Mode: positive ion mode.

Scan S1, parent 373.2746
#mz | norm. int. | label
107.0828 | 6 | 
181.1237 | 5 | 
213.1655 | 5 | 
215.1827 | 5 | 
235.1647 | 7 | 
247.1688 | 6 | C16H23O2+ loss of C8H14O
337.2537 | 30 | C24H33O+ loss of 2 H2O
339.2714 | 8 | 
355.2621 | 100 | C24H35O2+ loss of H2O
356.2709 | 14 | C24H36O2+•
357.2790 | 49 | 
358.2865 | 7 | 
369.3519 | 7 | 
373.2736 | 28 | C24H37O3+ (precursor)
Likely formula C24H36O3 ([M+H]+, ion C24H37O3+). Class: Steroids and steroid derivatives. Estimated probability 0.81. Elutes at 4.3 min.

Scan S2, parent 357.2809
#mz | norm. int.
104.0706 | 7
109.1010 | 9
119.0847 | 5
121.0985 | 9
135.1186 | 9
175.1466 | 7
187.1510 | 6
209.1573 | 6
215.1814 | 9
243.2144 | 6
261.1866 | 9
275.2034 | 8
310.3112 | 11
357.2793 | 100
Composition C24H37O2+; not identified further. This scan alone may not settle the call. Elutes at 5.0 min.

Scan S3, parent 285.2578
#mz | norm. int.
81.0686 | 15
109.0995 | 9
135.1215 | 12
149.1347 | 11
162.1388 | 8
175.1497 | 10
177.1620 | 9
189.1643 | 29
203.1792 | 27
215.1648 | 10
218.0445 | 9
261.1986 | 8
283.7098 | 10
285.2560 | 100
Ion formula probably C21H33+. Elutes at 4.4 min.

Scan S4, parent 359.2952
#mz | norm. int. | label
81.0696 | 16 | C6H9+
95.0847 | 16 | C7H11+
121.1018 | 11 | C9H13+
135.1172 | 17 | C10H15+
149.1311 | 23 | C11H17+
163.1494 | 19 | 
177.1638 | 14 | C13H21+ loss of C11H18O2
181.1234 | 11 | 
195.1386 | 22 | C12H19O2+ loss of C12H20
203.1801 | 12 | C15H23+ loss of C9H16O2
249.1832 | 12 | C16H25O2+ loss of C8H14
323.2752 | 20 | 
341.2856 | 16 | 
359.2958 | 100 | C24H39O2+ (precursor)
Tentatively Lithocholic acid, CC(CCC(=O)O)C1CCC2C3CCC4CC(O)CCC4(C)C3CCC12C (C24H40O3, [M+H-H2O]+). Class: Steroids and steroid derivatives. Estimated probability 0.52. Elutes at 5.1 min.
Ranked candidates for C24H40O3 [M+H-H2O]+: Lithocholic acid, CC(CCC(=O)O)C1CCC2C3CCC4CC(O)CCC4(C)C3CCC12C (52%); CC(CCC(=O)O)C1CCC2C3CCC4(O)CCCCC4(C)C3CCC12C (4%); CC(CCC(=O)O)C1CCC2C3CCC4CCCC(O)C4(C)C3CCC12C (4%); other (40%)

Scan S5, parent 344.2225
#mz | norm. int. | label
84.0793 | 3 | 
86.0960 | 14 | C5H12N+
112.0737 | 6 | 
123.1185 | 4 | 
135.0437 | 45 | C8H7O2+
151.0902 | 2 | 
163.0797 | 5 | 
196.1712 | 2 | 
212.1288 | 2 | C11H18NO3+ loss of C10H12
222.1844 | 3 | C14H24NO+ loss of C7H6O2
223.1819 | 2 | 
308.9499 | 2 | 
325.2815 | 4 | 
344.2220 | 100 | C21H30NO3+ (precursor)
[M+H]+ of C21H29NO3; a weak lead is Piperolein B, O=C(CCCCCCC=Cc1ccc2c(c1)OCO2)N1CCCCC1 or something close to it. Class: Benzodioxoles. Estimated probability 0.58. Elutes at 5.2 min.
Ranked candidates for C21H29NO3 [M+H]+: Piperolein B, O=C(CCCCCCC=Cc1ccc2c(c1)OCO2)N1CCCCC1 (42%); O=C(CCCCCCCC=Cc1ccc2c(c1)OCO2)N1CCCC1 (6%); other (52%)

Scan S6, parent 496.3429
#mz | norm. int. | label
86.0943 | 7 | 
104.1068 | 40 | C5H14NO+
125.0002 | 6 | C2H6O4P+
126.0891 | 2 | 
178.1545 | 3 | 
184.0733 | 60 | C5H15NO4P+
264.0864 | 3 | 
293.2552 | 2 | 
404.7032 | 3 | 
414.7733 | 3 | 
478.3319 | 9 | 
479.3290 | 4 | 
494.3425 | 9 | 
496.3394 | 100 | C24H51NO7P+ (precursor)
Composition C24H51NO7P+; not identified further. This scan alone may not settle the call. Estimated probability 0.95. Elutes at 4.8 min.

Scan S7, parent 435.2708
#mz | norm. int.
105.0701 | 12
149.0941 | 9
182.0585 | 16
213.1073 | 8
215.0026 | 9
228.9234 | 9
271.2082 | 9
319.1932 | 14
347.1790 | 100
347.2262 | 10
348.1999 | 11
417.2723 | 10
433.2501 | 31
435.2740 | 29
Fragments with one fitting formula: 105.0701 C8H9+. Elutes at 5.0 min.

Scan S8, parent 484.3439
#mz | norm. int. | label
107.0833 | 16 | 
110.0582 | 17 | 
119.0823 | 9 | 
135.1311 | 9 | 
136.0381 | 12 | C7H6NO2+
145.0959 | 14 | 
175.1511 | 13 | 
231.1701 | 9 | 
339.2727 | 15 | 
340.2713 | 13 | 
448.3206 | 100 | C30H42NO2+ loss of 2 H2O
448.3737 | 12 | 
449.3286 | 17 | C30H43NO2+•
466.3359 | 12 | 
Ion formula probably C30H46NO4+. This scan alone may not settle the call. Estimated probability 0.78. Elutes at 4.9 min.

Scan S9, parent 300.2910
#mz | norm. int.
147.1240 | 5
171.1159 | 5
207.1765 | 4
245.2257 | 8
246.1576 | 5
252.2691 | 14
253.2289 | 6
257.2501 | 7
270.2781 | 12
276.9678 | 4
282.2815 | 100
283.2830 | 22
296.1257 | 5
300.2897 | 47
Likely formula C18H37NO2 ([M+H]+, ion C18H38NO2+). Elutes at 4.4 min.

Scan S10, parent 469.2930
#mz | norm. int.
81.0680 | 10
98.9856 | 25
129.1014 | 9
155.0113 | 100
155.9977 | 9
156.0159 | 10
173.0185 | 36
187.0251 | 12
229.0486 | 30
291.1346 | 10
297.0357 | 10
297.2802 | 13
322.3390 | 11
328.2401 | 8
Ion formula probably C22H46O8P+. This scan alone may not settle the call. Elutes at 5.1 min.

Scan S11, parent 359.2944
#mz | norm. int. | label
81.0701 | 13 | C6H9+
95.0842 | 14 | 
107.0844 | 12 | C8H11+
109.0997 | 17 | 
121.1002 | 14 | C9H13+
135.1165 | 19 | C10H15+
149.1319 | 20 | C11H17+
163.1478 | 14 | C12H19+ loss of C12H20O2
195.1399 | 21 | 
249.1830 | 14 | C16H25O2+ loss of C8H14
263.2014 | 15 | C17H27O2+ loss of C7H12
323.2721 | 16 | C24H35+ loss of 2 H2O
341.2853 | 16 | 
359.2950 | 100 | C24H39O2+ (precursor)
Tentatively Lithocholic acid, CC(CCC(=O)O)C1CCC2C3CCC4CC(O)CCC4(C)C3CCC12C (C24H40O3, [M+H-H2O]+). Class: Steroids and steroid derivatives. Estimated probability 0.52. Elutes at 5.1 min.
Ranked candidates for C24H40O3 [M+H-H2O]+: Lithocholic acid, CC(CCC(=O)O)C1CCC2C3CCC4CC(O)CCC4(C)C3CCC12C (52%); CC(CCC(=O)O)C1CCC2C3CCC4(O)CCCCC4(C)C3CCC12C (4%); CC(CCC(=O)O)C1CCC2C3CCC4CCCC(O)C4(C)C3CCC12C (4%); other (40%)

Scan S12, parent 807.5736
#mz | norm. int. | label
357.2771 | 12 | 
358.2792 | 3 | 
413.2663 | 24 | 
414.2682 | 6 | 
415.2816 | 100 | 
416.2849 | 25 | 
417.2908 | 3 | 
431.2453 | 6 | 
433.2944 | 14 | C26H41O5+
449.2591 | 8 | 
467.2658 | 4 | 
608.4200 | 11 | 
608.9209 | 11 | 
609.4191 | 4 | 
Composition C48H80NaO8+; not identified further. This scan alone may not settle the call. Estimated probability 0.95. Elutes at 4.2 min.

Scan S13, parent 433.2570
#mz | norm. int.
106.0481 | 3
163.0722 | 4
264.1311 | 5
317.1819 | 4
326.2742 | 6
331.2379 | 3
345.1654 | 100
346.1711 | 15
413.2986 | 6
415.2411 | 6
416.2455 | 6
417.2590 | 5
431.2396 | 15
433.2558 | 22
Ion formula probably C25H37O6+. Some main peaks are unassigned, so the spectrum may be mixed. Elutes at 4.9 min.

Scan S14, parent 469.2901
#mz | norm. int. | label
98.9843 | 39 | H4O4P+
101.0966 | 6 | C6H13O+
123.1176 | 5 | 
125.0949 | 5 | C8H13O+
127.1403 | 6 | 
137.9969 | 6 | 
145.1358 | 6 | 
155.0101 | 100 | C3H8O5P+
156.0112 | 8 | 
157.0139 | 6 | 
173.0204 | 50 | C3H10O6P+
226.1083 | 5 | 
229.0493 | 40 | 
369.3607 | 5 | 
Tentatively the lipid LPG O-16:1 (C22H45O8P, [M+H]+). This scan alone may not settle the call. Estimated probability 0.50. Elutes at 5.0 min.

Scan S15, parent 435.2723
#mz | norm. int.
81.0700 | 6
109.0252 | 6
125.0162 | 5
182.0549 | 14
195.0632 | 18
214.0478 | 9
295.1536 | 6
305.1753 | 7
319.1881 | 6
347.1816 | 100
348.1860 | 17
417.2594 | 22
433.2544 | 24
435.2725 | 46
Losses from the precursor: H2O to 417.2594. Fragments with one fitting formula: 81.0700 C6H9+. Elutes at 5.1 min.

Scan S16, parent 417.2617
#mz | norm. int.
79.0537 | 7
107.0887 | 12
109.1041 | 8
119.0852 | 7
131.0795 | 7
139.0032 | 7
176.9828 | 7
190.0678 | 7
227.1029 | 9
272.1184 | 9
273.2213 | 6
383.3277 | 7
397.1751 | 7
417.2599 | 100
Ion formula probably C23H38NaO5+. Another ion of the same compound would help confirm this. Elutes at 5.2 min.

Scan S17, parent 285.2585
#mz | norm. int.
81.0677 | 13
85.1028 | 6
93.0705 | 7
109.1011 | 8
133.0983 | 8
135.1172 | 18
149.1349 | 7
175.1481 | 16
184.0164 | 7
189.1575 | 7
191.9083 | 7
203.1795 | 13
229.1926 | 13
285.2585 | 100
Ion formula probably C21H33+. This scan alone may not settle the call. Elutes at 4.4 min.

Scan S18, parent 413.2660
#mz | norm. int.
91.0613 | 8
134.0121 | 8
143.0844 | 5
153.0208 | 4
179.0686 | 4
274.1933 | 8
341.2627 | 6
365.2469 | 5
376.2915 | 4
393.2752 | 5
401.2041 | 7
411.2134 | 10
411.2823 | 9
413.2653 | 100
Ion formula probably C24H38NaO4+. This scan alone may not settle the call. Elutes at 3.9 min.

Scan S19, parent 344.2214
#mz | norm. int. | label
77.0043 | 4 | 
79.0554 | 3 | 
86.0957 | 12 | C5H12N+
87.0979 | 6 | 
112.0747 | 15 | C6H10NO+
129.0685 | 4 | C10H9+
135.0437 | 34 | C8H7O2+
136.0508 | 3 | 
140.1060 | 3 | C8H14NO+
222.1935 | 4 | 
259.1294 | 3 | 
287.1605 | 3 | 
325.2700 | 3 | 
344.2206 | 100 | C21H30NO3+ (precursor)
[M+H]+ of C21H29NO3; probably Piperolein B, O=C(CCCCCCC=Cc1ccc2c(c1)OCO2)N1CCCCC1 or a near isomer. Class: Benzodioxoles. Estimated probability 0.75. Elutes at 5.1 min.
Ranked candidates for C21H29NO3 [M+H]+: Piperolein B, O=C(CCCCCCC=Cc1ccc2c(c1)OCO2)N1CCCCC1 (43%); O=C(CCCCCCCC=Cc1ccc2c(c1)OCO2)N1CCCC1 (5%); other (52%)

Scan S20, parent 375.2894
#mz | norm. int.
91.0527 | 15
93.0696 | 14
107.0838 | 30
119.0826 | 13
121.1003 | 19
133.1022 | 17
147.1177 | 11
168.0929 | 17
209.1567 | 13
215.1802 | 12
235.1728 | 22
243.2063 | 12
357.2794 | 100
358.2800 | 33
Losses from the precursor: H2O to 357.2794. Fragments with one fitting formula: 121.1003 C9H13+, 93.0696 C7H9+. Elutes at 3.8 min.

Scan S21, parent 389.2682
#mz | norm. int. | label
147.1164 | 14 | C11H15+
213.1617 | 5 | 
307.2425 | 5 | C23H31+ loss of CH6O4
325.2531 | 68 | C23H33O+ loss of CH2O2 + H2O
326.2554 | 17 | 
335.2395 | 9 | 
353.2478 | 30 | C24H33O2+ loss of 2 H2O
354.2556 | 5 | 
355.2484 | 4 | 
371.2576 | 100 | C24H35O3+ loss of H2O
372.2615 | 27 | 
373.2711 | 6 | 
387.3220 | 6 | 
389.2687 | 7 | C24H37O4+ (precursor)
[M+H]+ of C24H36O4; a weak lead is 3,12-Diketocholanic acid, CC(CCC(=O)O)C1CCC2C3CCC4CC(=O)CCC4(C)C3CC(=O)C12C or something close to it. Class: Steroids and steroid derivatives. Estimated probability 0.51. Elutes at 4.0 min.
Ranked candidates for C24H36O4 [M+H]+: 3,12-Diketocholanic acid, CC(CCC(=O)O)C1CCC2C3CCC4CC(=O)CCC4(C)C3CC(=O)C12C (32%); 7,12-Dioxo-5beta-cholan-24-oic acid, CC(CCC(=O)O)C1CCC2C3C(=O)CC4CCCCC4(C)C3CC(=O)C12C (5%); other (63%)

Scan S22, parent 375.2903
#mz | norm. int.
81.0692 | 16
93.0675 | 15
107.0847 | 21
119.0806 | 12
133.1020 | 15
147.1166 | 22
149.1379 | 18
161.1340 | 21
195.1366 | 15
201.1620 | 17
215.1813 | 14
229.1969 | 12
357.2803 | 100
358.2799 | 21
Composition C24H39O3+; not identified further. Elutes at 3.8 min.

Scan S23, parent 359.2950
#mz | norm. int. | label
95.0842 | 10 | C7H11+
135.1158 | 12 | C10H15+
149.1300 | 12 | 
163.1486 | 10 | C12H19+ loss of C12H20O2
177.1621 | 9 | C13H21+ loss of C11H18O2
181.1225 | 8 | C11H17O2+ loss of C13H22
189.1635 | 9 | C14H21+ loss of C10H18O2
195.1372 | 19 | C12H19O2+ loss of C12H20
209.1519 | 12 | C13H21O2+ loss of C11H18
249.1891 | 9 | 
263.2011 | 12 | C17H27O2+ loss of C7H12
323.2735 | 11 | C24H35+ loss of 2 H2O
341.2862 | 12 | 
359.2949 | 100 | C24H39O2+ (precursor)
Tentatively Lithocholic acid, CC(CCC(=O)O)C1CCC2C3CCC4CC(O)CCC4(C)C3CCC12C (C24H40O3, [M+H-H2O]+). Estimated probability 0.52. Elutes at 5.1 min.
Ranked candidates for C24H40O3 [M+H-H2O]+: Lithocholic acid, CC(CCC(=O)O)C1CCC2C3CCC4CC(O)CCC4(C)C3CCC12C (52%); CC(CCC(=O)O)C1CCC2C3CCC4(O)CCCCC4(C)C3CCC12C (4%); CC(CCC(=O)O)C1CCC2C3CCC4CCCC(O)C4(C)C3CCC12C (4%); other (40%)

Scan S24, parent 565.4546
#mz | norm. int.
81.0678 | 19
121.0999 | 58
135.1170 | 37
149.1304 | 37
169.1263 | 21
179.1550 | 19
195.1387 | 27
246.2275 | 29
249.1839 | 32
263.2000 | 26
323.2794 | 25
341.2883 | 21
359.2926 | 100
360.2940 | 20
Fragments with one fitting formula: 135.1170 C10H15+. Elutes at 5.1 min.

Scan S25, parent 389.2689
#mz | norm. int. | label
145.1008 | 7 | C11H13+
147.1173 | 18 | C11H15+
199.1431 | 6 | 
211.1479 | 5 | C16H19+ loss of C8H18O4
213.1644 | 6 | C16H21+ loss of C8H16O4
307.2437 | 6 | 
325.2533 | 69 | C23H33O+ loss of CH2O2 + H2O
326.2542 | 18 | 
327.2673 | 4 | C23H35O+ loss of CH2O3
335.2368 | 10 | C24H31O+ loss of 3 H2O
353.2476 | 36 | C24H33O2+ loss of 2 H2O
354.2534 | 6 | 
371.2579 | 100 | C24H35O3+ loss of H2O
372.2635 | 24 | 
[M+H]+ of C24H36O4; a weak lead is 3,12-Diketocholanic acid, CC(CCC(=O)O)C1CCC2C3CCC4CC(=O)CCC4(C)C3CC(=O)C12C or something close to it. Class: Steroids and steroid derivatives. Estimated probability 0.51. Elutes at 4.0 min.
Ranked candidates for C24H36O4 [M+H]+: 3,12-Diketocholanic acid, CC(CCC(=O)O)C1CCC2C3CCC4CC(=O)CCC4(C)C3CC(=O)C12C (32%); 7,12-Dioxo-5beta-cholan-24-oic acid, CC(CCC(=O)O)C1CCC2C3C(=O)CC4CCCCC4(C)C3CC(=O)C12C (5%); other (63%)

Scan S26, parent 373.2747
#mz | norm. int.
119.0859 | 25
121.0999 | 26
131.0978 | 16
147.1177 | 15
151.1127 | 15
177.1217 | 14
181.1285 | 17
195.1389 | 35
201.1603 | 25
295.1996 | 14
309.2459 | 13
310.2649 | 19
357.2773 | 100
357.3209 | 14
Ion formula probably C24H37O3+. Elutes at 3.9 min.

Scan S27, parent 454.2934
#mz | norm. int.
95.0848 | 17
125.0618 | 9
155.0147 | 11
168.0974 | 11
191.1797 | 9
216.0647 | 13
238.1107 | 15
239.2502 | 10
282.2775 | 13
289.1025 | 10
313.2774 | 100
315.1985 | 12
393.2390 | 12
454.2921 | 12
Composition C21H45NO7P+; not identified further. Some main peaks are unassigned, so the spectrum may be mixed. Elutes at 4.8 min.

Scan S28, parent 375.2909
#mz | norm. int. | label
95.0846 | 11 | C7H11+
123.1164 | 7 | C9H15+
147.1163 | 10 | C11H15+
159.1142 | 12 | 
175.0684 | 7 | 
181.1190 | 8 | 
195.1332 | 8 | 
227.1838 | 9 | 
275.2006 | 9 | C18H27O2+ loss of C6H12O
336.6538 | 7 | 
355.2621 | 16 | 
357.2798 | 100 | C24H37O2+ loss of H2O
358.2804 | 18 | 
359.2763 | 8 | 
Ion formula probably C24H39O3+. Class: Steroids and steroid derivatives. Estimated probability 0.86. Elutes at 4.0 min.

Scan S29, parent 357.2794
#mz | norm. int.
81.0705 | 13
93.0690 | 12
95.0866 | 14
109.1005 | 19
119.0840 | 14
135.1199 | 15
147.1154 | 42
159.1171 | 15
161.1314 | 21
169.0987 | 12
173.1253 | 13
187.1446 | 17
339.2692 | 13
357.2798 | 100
Composition C24H37O2+; not identified further. Elutes at 3.9 min.

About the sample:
Organism: Homo sapiens
Instrument: maXis
Clinical group: liver cirrhosis
Method: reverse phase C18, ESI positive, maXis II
Extract: methanol-water (1:1)
Material: feces
Dataset: twin study
